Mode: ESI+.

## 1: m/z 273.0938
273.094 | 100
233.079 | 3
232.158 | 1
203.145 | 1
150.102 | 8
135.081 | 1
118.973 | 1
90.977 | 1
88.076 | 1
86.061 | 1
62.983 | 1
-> Low-mass fragments fit 88.076 C4H10NO+, 86.061 C4H8NO+. No confident formula. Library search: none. RT = 398 s

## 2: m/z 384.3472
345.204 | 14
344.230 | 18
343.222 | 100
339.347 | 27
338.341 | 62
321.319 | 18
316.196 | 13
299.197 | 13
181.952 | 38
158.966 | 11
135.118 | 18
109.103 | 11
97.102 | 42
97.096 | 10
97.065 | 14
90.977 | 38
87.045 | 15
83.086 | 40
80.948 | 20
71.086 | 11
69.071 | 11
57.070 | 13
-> Tentative composition C23H46NO3+. Some main peaks are unassigned, so the spectrum may be mixed. RT = 398 s

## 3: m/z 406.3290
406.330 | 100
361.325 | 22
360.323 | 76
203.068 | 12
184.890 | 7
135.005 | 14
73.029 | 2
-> Tentative composition C25H44NO3+. This scan alone may not settle the call. (p = 0.80). RT = 399 s.
Annotated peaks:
  360.323 C24H42NO+ (loss of CH2O2)
  406.330 C25H44NO3+ precursor
Possible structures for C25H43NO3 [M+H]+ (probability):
  2-amino-3-(4-hexadecoxyphenyl)propanoic acid, CCCCCCCCCCCCCCCCOc1ccc(CC(N)C(=O)O)cc1 (29%)
  2-(hexadecylamino)-3-(4-hydroxyphenyl)propanoic acid, CCCCCCCCCCCCCCCCNC(Cc1ccc(O)cc1)C(=O)O (7%)
  2-(1-methyl-4-octadecanoylpyrrol-2-yl)acetic acid, CCCCCCCCCCCCCCCCCC(=O)c1cc(CC(=O)O)n(C)c1 (5%)
  something else (59%)

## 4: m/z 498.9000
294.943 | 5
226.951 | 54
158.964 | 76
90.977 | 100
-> Likely salt cluster ion: C7H3O10F6Na6+. (p = 0.96). RT = 399 s

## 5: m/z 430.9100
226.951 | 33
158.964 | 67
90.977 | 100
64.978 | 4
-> Reads as inorganic or metal-containing ion. (p = 0.80). RT = 401 s

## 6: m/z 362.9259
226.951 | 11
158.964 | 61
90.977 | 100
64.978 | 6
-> Likely salt cluster ion: C5H5O10Na6+. (p = 0.94). RT = 402 s

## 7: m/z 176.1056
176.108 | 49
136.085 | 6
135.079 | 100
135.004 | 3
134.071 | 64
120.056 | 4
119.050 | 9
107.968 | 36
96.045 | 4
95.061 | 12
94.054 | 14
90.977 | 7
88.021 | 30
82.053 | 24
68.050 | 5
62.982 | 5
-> Tentative composition C11H14NO+. (p = 0.86). RT = 404 s.
Annotated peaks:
  68.050 C4H6N+ (loss of C7H8O)
  119.050 C8H7O+ (loss of C3H7N)
  135.079 C9H11O+ (loss of C2H3N)
  176.108 C11H14NO+ precursor

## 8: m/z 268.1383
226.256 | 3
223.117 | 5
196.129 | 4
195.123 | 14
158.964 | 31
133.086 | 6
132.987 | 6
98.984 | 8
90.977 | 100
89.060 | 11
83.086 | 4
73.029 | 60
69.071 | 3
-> Low-mass fragments fit 89.060 C4H9O2+, 73.029 C3H5O2+. No confident formula. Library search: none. RT = 404 s

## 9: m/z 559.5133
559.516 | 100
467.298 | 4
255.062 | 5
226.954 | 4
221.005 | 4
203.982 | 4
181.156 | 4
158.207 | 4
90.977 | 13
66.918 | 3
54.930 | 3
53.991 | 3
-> Reads as inorganic or metal-containing ion. This scan alone may not settle the call. (p = 0.71). RT = 405 s

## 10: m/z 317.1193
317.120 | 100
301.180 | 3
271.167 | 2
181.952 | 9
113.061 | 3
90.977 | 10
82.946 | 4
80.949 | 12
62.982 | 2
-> Tentative composition C12H22NaO8+. This ion alone may not settle the call. RT = 406 s

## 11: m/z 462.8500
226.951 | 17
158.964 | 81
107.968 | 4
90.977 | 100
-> Likely salt cluster ion: C4H8O10Cl2Na6K+. (p = 0.87). RT = 407 s

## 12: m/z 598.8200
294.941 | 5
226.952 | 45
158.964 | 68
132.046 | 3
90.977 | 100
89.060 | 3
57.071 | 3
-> Reads as inorganic or metal-containing ion. (p = 0.80). RT = 407 s

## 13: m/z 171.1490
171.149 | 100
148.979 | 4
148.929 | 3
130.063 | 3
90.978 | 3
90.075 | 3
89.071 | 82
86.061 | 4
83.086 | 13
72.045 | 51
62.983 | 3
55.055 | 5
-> C9H19N2O+; most likely C9H18N2O as [M+H]+. No structure assigned. (p = 0.89). RT = 408 s.
Annotated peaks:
  55.055 C4H7+ (loss of C5H12N2O)
  72.045 C3H6NO+ (loss of C6H13N)
  83.086 C6H11+ (loss of C3H8N2O)
  86.061 C4H8NO+ (loss of C5H11N)
  89.071 C3H9N2O+ (loss of C6H10)
  171.149 C9H19N2O+ precursor
Possible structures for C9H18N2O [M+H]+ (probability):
  3-Cyclohexyl-1,1-dimethylurea, CN(C)C(=O)NC1CCCCC1 (28%)
  something else (72%)

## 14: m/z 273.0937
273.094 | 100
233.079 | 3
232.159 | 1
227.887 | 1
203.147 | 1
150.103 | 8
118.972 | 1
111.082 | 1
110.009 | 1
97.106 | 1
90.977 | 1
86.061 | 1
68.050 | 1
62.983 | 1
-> Low-mass fragments fit 86.061 C4H8NO+, 68.050 C4H6N+. No confident formula. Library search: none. RT = 408 s

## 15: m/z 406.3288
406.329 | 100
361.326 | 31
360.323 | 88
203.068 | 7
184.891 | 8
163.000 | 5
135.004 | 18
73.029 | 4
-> Tentative composition C25H44NO3+. This scan alone may not settle the call. (p = 0.83). RT = 409 s.
Annotated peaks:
  73.029 C3H5O2+
  360.323 C24H42NO+ (loss of CH2O2)
  406.329 C25H44NO3+ precursor
Possible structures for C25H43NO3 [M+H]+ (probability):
  2-amino-3-(4-hexadecoxyphenyl)propanoic acid, CCCCCCCCCCCCCCCCOc1ccc(CC(N)C(=O)O)cc1 (24%)
  2-(hexadecylamino)-3-(4-hydroxyphenyl)propanoic acid, CCCCCCCCCCCCCCCCNC(Cc1ccc(O)cc1)C(=O)O (6%)
  2-(1-methyl-4-octadecanoylpyrrol-2-yl)acetic acid, CCCCCCCCCCCCCCCCCC(=O)c1cc(CC(=O)O)n(C)c1 (3%)
  something else (67%)

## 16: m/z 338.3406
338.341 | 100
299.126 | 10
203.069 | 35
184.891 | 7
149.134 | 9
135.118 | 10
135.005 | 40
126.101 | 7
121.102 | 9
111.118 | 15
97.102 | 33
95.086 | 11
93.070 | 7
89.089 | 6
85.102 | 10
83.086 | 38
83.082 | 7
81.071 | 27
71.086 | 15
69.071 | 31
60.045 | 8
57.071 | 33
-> C22H44NO+; most likely C22H43NO as [M+H]+. No structure assigned. (p = 0.74). RT = 410 s.
Annotated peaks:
  57.071 C4H9+
  60.045 C2H6NO+
  69.071 C5H9+
  71.086 C5H11+
  81.071 C6H9+
  83.086 C6H11+
  85.102 C6H13+
  93.070 C7H9+
  95.086 C7H11+
  97.102 C7H13+
  111.118 C8H15+
  121.102 C9H13+
  135.118 C10H15+
  338.341 C22H44NO+ precursor

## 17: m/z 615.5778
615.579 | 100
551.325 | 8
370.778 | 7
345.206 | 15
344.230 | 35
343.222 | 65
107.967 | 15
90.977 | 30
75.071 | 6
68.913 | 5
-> Composition C38H76N2NaO2+; not identified further. This ion alone may not settle the call. RT = 411 s

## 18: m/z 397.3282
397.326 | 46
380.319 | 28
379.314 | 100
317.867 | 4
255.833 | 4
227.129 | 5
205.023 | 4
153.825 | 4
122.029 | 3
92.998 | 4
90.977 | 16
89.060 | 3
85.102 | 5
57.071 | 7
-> Low-mass fragments fit 57.071 C4H9+. No confident formula. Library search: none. RT = 411 s

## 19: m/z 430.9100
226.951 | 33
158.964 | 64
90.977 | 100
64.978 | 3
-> Reads as inorganic or metal-containing ion. (p = 0.80). RT = 411 s

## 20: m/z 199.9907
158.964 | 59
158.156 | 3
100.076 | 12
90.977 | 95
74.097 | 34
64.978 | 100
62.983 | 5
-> Reads as inorganic or metal-containing ion. (p = 0.80). RT = 413 s

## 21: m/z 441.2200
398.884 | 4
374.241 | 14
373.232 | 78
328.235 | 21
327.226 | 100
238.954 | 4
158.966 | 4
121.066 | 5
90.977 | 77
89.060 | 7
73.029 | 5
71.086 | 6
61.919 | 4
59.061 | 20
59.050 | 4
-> Low-mass fragments fit 89.060 C4H9O2+, 71.086 C5H11+, 59.061 C2H7N2+. No confident formula. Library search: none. RT = 413 s

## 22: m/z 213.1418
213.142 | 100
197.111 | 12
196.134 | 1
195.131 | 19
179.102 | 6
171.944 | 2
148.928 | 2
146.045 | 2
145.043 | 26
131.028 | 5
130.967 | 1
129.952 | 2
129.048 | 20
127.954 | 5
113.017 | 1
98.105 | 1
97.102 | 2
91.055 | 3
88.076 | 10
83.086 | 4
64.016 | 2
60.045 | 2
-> Mass differences fit H2O to 195.131. Low-mass fragments fit 97.102 C7H13+, 83.086 C6H11+. No confident formula. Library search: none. RT = 413 s

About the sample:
Organism: Homo sapiens
Acquired on: Q Exactive
Preparation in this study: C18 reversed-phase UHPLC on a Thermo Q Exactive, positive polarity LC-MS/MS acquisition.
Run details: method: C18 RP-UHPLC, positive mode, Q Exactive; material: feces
Data set: ONR HumanStudy
Repository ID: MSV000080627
